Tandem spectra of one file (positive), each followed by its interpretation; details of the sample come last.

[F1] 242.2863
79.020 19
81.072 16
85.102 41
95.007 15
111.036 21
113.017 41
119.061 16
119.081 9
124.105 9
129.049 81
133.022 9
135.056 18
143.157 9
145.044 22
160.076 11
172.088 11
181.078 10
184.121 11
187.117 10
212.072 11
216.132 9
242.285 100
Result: Fragments with one fitting formula: 85.102 C6H13+. No confident formula. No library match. RT = 495 s

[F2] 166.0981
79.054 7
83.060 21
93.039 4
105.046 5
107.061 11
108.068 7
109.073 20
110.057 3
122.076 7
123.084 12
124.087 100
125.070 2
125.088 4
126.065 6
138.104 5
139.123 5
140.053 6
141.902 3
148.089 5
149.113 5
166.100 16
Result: Ion C8H12N3O+, likely [M+H]+ of C8H11N3O; structure open. RT = 498 s.
Assigned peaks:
- 124.087 C6H10N3+
- 107.061 C6H7N2+
- 105.046 C6H5N2+
- 83.060 C4H7N2+
- 79.054 C6H7+
Candidates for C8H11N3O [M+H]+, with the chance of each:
- CC(=O)Nc1ccc(C)c(N)n1 (in silico): 0.07
- CC(=O)Nc1nc(N)ccc1C (in silico): 0.05
- CC(=O)Nc1cc(C)cc(N)n1 (in silico): 0.05
- something else: 0.83

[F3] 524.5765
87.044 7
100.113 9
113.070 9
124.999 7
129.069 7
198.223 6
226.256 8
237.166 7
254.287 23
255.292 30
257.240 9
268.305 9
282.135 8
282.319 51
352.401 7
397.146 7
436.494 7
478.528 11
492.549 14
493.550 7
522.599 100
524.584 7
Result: Ion formula C35H74NO+; adduct and structure open. This scan alone may not settle the call. Some main peaks are unassigned, so the spectrum may be mixed. RT = 500 s

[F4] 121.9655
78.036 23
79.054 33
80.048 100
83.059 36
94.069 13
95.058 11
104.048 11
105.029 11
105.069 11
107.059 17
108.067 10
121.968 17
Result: No confident formula. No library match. RT = 504 s

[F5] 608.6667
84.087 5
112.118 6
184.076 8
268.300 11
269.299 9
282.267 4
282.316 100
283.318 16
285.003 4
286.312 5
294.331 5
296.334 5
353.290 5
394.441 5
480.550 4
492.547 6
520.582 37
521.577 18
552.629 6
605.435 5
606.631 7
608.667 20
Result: Best ion formula, uncertain: C41H86NO+. This scan alone may not settle the call. RT = 510 s.
Assigned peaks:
- 608.667 C41H86NO+ (precursor)
- 520.582 C36H74N+
- 480.550 C33H70N+
- 394.441 C27H56N+
- 296.334 C20H42N+
- 286.312 C18H40NO+
- 282.316 C19H40N+
- 268.300 C18H38N+

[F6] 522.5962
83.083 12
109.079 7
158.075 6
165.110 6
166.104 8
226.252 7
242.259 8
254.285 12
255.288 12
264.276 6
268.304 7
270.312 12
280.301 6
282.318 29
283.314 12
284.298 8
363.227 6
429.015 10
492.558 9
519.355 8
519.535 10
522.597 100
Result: Best ion formula, uncertain: C36H76N+. RT = 510 s

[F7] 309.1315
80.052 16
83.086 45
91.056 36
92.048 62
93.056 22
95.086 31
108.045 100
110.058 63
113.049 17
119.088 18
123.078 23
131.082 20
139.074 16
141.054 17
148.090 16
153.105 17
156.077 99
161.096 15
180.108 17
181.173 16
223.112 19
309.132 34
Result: Fragments with one fitting formula: 108.045 C6H6NO+, 95.086 C7H11+, 83.086 C6H11+. No confident formula. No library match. RT = 514 s

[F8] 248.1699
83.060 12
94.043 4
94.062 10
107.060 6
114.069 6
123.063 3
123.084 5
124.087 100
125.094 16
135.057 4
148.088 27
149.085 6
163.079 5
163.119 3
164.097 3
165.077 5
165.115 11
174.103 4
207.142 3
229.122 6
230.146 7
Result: Ion formula C12H19N6+; adduct and structure open. The selected precursor is its M+1 isotope peak. RT = 518 s

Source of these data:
Acquired on: maXis
Run type: blank
Project: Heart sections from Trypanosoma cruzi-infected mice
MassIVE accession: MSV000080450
